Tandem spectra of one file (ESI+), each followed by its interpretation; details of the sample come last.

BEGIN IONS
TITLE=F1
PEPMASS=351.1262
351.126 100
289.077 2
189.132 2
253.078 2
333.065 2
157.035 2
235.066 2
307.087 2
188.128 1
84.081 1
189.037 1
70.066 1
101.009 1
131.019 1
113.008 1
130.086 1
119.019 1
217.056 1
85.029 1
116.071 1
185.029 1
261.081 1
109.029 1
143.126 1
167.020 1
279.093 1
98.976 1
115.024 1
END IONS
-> Fragments with one fitting formula: 130.086 C6H12NO2+, 116.071 C5H10NO2+, 85.029 C4H5O2+, 84.081 C5H10N+. Possible markers: 84.081 (lysine or pipecolate immonium). Formula: undetermined. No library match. Energy setting: 27.5.

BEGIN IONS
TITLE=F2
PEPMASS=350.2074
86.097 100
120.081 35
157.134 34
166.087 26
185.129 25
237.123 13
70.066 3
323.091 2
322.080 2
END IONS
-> [M+H]+ of C18H27N3O4; probably Ile-Ala-Phe, CCC(C)C(N)C(=O)NC(C)C(=O)NC(Cc1ccccc1)C(=O)O or a near isomer. Class: Polypeptides. (p = 0.73). Energy setting: 27.5.
Fragment ions: 237.123 C12H17N2O3+; 185.129 C9H17N2O2+; 166.087 C9H12NO2+; 157.134 C8H17N2O+; 120.081 C8H10N+; 86.097 C5H12N+
Ranked candidates for C18H27N3O4 [M+H]+: 73% Ile-Ala-Phe, CCC(C)C(N)C(=O)NC(C)C(=O)NC(Cc1ccccc1)C(=O)O; 6% Leu-Ala-Phe, CC(C)CC(N)C(=O)NC(C)C(=O)NC(Cc1ccccc1)C(=O)O; 21% none of these

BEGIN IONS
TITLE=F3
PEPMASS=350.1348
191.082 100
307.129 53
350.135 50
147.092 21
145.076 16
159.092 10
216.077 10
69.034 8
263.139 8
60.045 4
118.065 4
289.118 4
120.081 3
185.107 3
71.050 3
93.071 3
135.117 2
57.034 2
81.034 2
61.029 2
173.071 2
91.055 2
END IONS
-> C16H20N3O6+; most likely C16H19N3O6 as [M+H]+. No structure assigned. (p = 0.75). Energy setting: 27.5.
Fragment ions: 350.135 C16H20N3O6+ precursor; 307.129 C15H19N2O5+; 263.139 C14H19N2O3+; 216.077 C11H10N3O2+; 191.082 C10H11N2O2+; 159.092 C10H11N2+; 147.092 C9H11N2+; 145.076 C9H9N2+; 69.034 C4H5O+

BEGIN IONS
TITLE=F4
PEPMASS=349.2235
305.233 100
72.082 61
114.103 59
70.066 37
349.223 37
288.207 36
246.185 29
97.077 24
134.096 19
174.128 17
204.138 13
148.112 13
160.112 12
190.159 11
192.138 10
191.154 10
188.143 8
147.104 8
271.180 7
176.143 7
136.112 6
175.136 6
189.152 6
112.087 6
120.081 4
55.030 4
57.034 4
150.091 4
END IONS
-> Precursor loses CO2 to 305.233. Fragments with one fitting formula: 174.128 C12H16N+, 160.112 C11H14N+, 148.112 C10H14N+, 136.112 C9H14N+, 134.096 C9H12N+, 114.103 C5H12N3+, 112.087 C5H10N3+, 97.077 C5H9N2+. Formula: undetermined. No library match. Energy setting: 27.5.

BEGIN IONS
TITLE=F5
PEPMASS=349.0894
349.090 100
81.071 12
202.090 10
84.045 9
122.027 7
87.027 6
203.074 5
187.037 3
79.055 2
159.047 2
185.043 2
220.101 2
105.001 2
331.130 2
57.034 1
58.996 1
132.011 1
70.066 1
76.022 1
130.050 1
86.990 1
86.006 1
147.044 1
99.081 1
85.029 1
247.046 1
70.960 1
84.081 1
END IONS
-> Precursor loses C6H10O5 to 187.037. Fragments with one fitting formula: 130.050 C5H8NO3+, 99.081 C6H11O+, 85.029 C4H5O2+. Formula: undetermined. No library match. Energy setting: 27.5.

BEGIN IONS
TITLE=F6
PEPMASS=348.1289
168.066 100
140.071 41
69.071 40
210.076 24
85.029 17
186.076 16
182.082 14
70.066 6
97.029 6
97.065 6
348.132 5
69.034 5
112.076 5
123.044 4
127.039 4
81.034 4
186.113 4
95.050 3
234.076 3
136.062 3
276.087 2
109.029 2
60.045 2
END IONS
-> C14H22NO9+; most likely C14H21NO9 as [M+H]+. No structure assigned. (p = 0.86). Energy setting: 27.5.
Fragment ions: 348.132 C14H22NO9+ precursor; 210.076 C10H12NO4+; 186.076 C8H12NO4+; 182.082 C9H12NO3+; 168.066 C8H10NO3+; 140.071 C7H10NO2+; 127.039 C6H7O3+; 123.044 C7H7O2+; 112.076 C6H10NO+; 97.065 C6H9O+; 97.029 C5H5O2+; 85.029 C4H5O2+; 70.066 C4H8N+; 69.071 C5H9+; 69.034 C4H5O+

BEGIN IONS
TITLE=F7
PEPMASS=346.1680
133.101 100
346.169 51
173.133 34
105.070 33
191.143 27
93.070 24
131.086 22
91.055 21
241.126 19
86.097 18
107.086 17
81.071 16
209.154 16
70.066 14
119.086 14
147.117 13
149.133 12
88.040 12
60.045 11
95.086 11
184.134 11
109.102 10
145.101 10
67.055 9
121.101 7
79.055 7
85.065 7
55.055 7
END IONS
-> Tentative formulas, best first: C16H28NO5S+ 0.77; C19H25ClN3O+ 0.23. Top candidate: [M+H]+ of C16H27NO5S. If C16H28NO5S+: peaks explained: 241.126 C13H21O2S+, 209.154 C13H21O2+, 191.143 C13H19O+, 184.134 C10H18NO2+, 173.133 C13H17+, 149.133 C11H17+, 147.117 C11H15+, 145.101 C11H13+, 133.101 C10H13+, 131.086 C10H11+, 121.101 C9H13+, 119.086 C9H11+, 109.102 C8H13+, 107.086 C8H11+, 105.070 C8H9+, 95.086 C7H11+, 93.070 C7H9+, 91.055 C7H7+, 88.040 C3H6NO2+, 86.097 C5H12N+, 85.065 C5H9O+, 81.071 C6H9+, 79.055 C6H7+, 70.066 C4H8N+, 67.055 C5H7+, 60.045 C2H6NO+, 55.055 C4H7+. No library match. Energy setting: 27.5.

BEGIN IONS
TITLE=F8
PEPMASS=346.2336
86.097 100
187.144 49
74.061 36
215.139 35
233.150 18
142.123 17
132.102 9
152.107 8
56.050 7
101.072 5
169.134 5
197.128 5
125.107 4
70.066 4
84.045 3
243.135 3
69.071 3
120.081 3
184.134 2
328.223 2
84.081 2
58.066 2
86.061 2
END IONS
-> [M+H]+ of C16H31N3O5; a weak lead is Thr-Leu-Ile, CCC(C)C(NC(=O)C(CC(C)C)NC(=O)C(N)C(C)O)C(=O)O or something close to it. Class: Polypeptides. (p = 0.52). Energy setting: 27.5.
Fragment ions: 233.150 C10H21N2O4+; 215.139 C10H19N2O3+; 197.128 C10H17N2O2+; 187.144 C9H19N2O2+; 169.134 C9H17N2O+; 152.107 C9H14NO+; 142.123 C8H16NO+; 132.102 C6H14NO2+; 125.107 C7H13N2+; 101.072 C4H9N2O+; 86.097 C5H12N+; 74.061 C3H8NO+; 70.066 C4H8N+; 56.050 C3H6N+
Ranked candidates for C16H31N3O5 [M+H]+: 13% Thr-Ile-Ile, CCC(C)C(NC(=O)C(NC(=O)C(N)C(C)O)C(C)CC)C(=O)O; 7% Thr-Ile-Leu, CCC(C)C(NC(=O)C(N)C(C)O)C(=O)NC(CC(C)C)C(=O)O; 5% Thr-Leu-Ile, CCC(C)C(NC(=O)C(CC(C)C)NC(=O)C(N)C(C)O)C(=O)O; 75% none of these

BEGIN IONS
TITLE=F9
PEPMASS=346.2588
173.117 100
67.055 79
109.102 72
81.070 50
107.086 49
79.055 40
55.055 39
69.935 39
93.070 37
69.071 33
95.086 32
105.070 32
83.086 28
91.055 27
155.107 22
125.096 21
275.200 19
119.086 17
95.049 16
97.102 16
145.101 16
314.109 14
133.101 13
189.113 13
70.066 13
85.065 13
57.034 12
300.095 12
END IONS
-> C18H36NO5+; most likely C18H32O5 as [M+NH4]+. No structure assigned. Class: Fatty Acyls. (p = 0.83). Energy setting: 27.5.
Fragment ions: 189.113 C9H17O4+; 173.117 C9H17O3+; 155.107 C9H15O2+; 145.101 C11H13+; 133.101 C10H13+; 125.096 C8H13O+; 119.086 C9H11+; 109.102 C8H13+; 107.086 C8H11+; 105.070 C8H9+; 97.102 C7H13+; 95.086 C7H11+; 95.049 C6H7O+; 93.070 C7H9+; 91.055 C7H7+; 85.065 C5H9O+; 83.086 C6H11+; 81.070 C6H9+; 79.055 C6H7+; 69.071 C5H9+; 67.055 C5H7+; 57.034 C3H5O+; 55.055 C4H7+

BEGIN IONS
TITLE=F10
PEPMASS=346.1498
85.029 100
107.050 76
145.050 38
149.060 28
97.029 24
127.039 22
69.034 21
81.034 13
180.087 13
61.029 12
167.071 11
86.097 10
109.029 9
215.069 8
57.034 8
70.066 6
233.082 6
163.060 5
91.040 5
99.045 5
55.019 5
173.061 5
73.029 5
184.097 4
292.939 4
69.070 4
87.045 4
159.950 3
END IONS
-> [M+NH4]+ of C15H20O8; a weak lead is O=C(O)CCc1ccc(OC2OC(CO)C(O)C(O)C2O)cc1 or something close to it. Class: Organooxygen compounds. (p = 0.57). Energy setting: 27.5.
Fragment ions: 233.082 C13H13O4+; 180.087 C6H14NO5+; 173.061 C11H9O2+; 167.071 C9H11O3+; 163.060 C6H11O5+; 149.060 C9H9O2+; 145.050 C6H9O4+; 127.039 C6H7O3+; 109.029 C6H5O2+; 107.050 C7H7O+; 99.045 C5H7O2+; 97.029 C5H5O2+; 91.040 C3H7O3+; 85.029 C4H5O2+; 81.034 C5H5O+; 73.029 C3H5O2+; 69.034 C4H5O+; 61.029 C2H5O2+; 57.034 C3H5O+; 55.019 C3H3O+
Ranked candidates for C15H20O8 [M+NH4]+: 57% O=C(O)CCc1ccc(OC2OC(CO)C(O)C(O)C2O)cc1; 11% COC(=O)Cc1ccc(OC2OC(CO)C(O)C(O)C2O)cc1; 4% Dihydromelilotoside, O=C(O)CCc1ccccc1OC1OC(CO)C(O)C(O)C1O; 28% none of these

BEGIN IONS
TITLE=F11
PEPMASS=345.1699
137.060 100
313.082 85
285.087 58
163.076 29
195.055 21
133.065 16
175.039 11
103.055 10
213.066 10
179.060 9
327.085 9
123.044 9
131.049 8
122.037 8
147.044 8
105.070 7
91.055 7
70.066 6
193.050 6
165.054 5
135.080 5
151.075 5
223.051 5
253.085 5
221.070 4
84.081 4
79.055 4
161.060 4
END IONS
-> C20H25O5+; most likely C20H24O5 as [M+H]+. No structure assigned. Some main peaks are unassigned, so the spectrum may be mixed. Energy setting: 27.5.

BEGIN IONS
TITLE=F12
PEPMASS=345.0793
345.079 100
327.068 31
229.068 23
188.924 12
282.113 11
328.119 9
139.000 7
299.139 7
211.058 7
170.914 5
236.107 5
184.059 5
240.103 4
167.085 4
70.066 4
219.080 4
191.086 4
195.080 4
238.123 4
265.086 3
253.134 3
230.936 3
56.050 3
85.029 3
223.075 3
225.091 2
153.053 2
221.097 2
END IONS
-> Precursor loses H2O to 327.068. Fragments with one fitting formula: 85.029 C4H5O2+. Formula: undetermined. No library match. Energy setting: 27.5.

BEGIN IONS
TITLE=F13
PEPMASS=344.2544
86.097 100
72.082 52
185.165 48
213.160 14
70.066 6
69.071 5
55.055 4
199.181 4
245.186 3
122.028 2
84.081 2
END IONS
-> [M+H]+ of C17H33N3O4; a weak lead is Val-Leu-Ile, CCC(C)C(NC(=O)C(CC(C)C)NC(=O)C(N)C(C)C)C(=O)O or something close to it. Class: Polypeptides. (p = 0.52). Energy setting: 27.5.
Fragment ions: 213.160 C11H21N2O2+; 185.165 C10H21N2O+; 86.097 C5H12N+; 72.082 C4H10N+; 70.066 C4H8N+; 69.071 C5H9+; 55.055 C4H7+
Ranked candidates for C17H33N3O4 [M+H]+: 6% Val-Ile-Ile, CCC(C)C(NC(=O)C(NC(=O)C(N)C(C)C)C(C)CC)C(=O)O; 4% Val-Ile-Leu, CCC(C)C(NC(=O)C(N)C(C)C)C(=O)NC(CC(C)C)C(=O)O; 3% Val-Leu-Ile, CCC(C)C(NC(=O)C(CC(C)C)NC(=O)C(N)C(C)C)C(=O)O; 87% none of these

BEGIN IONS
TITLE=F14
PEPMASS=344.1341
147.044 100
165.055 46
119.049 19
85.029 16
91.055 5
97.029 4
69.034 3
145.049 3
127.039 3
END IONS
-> [M+NH4]+ of C15H18O8; a weak lead is Coumaroyl Hexoside, O=C(C=Cc1ccc(O)cc1)OC1OC(CO)C(O)C(O)C1O or something close to it. Class: Cinnamic acids and derivatives. (p = 0.55). Energy setting: 27.5.
Fragment ions: 165.055 C9H9O3+; 147.044 C9H7O2+; 119.049 C8H7O+; 97.029 C5H5O2+; 91.055 C7H7+; 85.029 C4H5O2+
Ranked candidates for C15H18O8 [M+NH4]+: 55% Coumaroyl Hexoside, O=C(C=Cc1ccc(O)cc1)OC1OC(CO)C(O)C(O)C1O; 5% O=C(C=Cc1ccccc1O)OC1OC(CO)C(O)C(O)C1O; 4% O=C(C=Cc1ccc(O)cc1)OCC1OC(O)C(O)C(O)C1O; 4% O=C(O)C=Cc1ccc(OC2OC(CO)C(O)C(O)C2O)cc1; 32% none of these

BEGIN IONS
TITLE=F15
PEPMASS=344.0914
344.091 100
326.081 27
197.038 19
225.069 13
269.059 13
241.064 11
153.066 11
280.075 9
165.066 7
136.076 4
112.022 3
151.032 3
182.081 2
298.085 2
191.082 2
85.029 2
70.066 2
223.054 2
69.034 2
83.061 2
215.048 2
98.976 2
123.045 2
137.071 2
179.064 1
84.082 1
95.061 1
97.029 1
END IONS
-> C13H18N3O6S+; most likely C13H17N3O6S as [M+H]+. No structure assigned. (p = 0.71). Energy setting: 27.5.
Fragment ions: 344.091 C13H18N3O6S+ precursor; 326.081 C13H16N3O5S+; 298.085 C12H16N3O4S+; 280.075 C12H14N3O3S+; 269.059 C11H13N2O4S+; 241.064 C10H13N2O3S+; 225.069 C10H13N2O2S+; 223.054 C10H11N2O2S+; 215.048 C8H11N2O3S+; 197.038 C8H9N2O2S+; 191.082 C10H11N2O2+; 182.081 C9H12NO3+; 179.064 C9H11N2S+; 165.066 C8H9N2O2+; 153.066 C7H9N2O2+; 151.032 C7H7N2S+; 137.071 C7H9N2O+; 136.076 C8H10NO+; 123.045 C7H7O2+; 112.022 C5H6NS+; 97.029 C5H5O2+; 95.061 C5H7N2+; 85.029 C4H5O2+; 84.082 C5H10N+; 83.061 C4H7N2+; 70.066 C4H8N+; 69.034 C4H5O+

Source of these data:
Source given for the study: Tamarindus indica
Instrument: Q Exactive
Dataset: Reference metabolome of Tamarindus indica, several tissues, redundant spectra removed
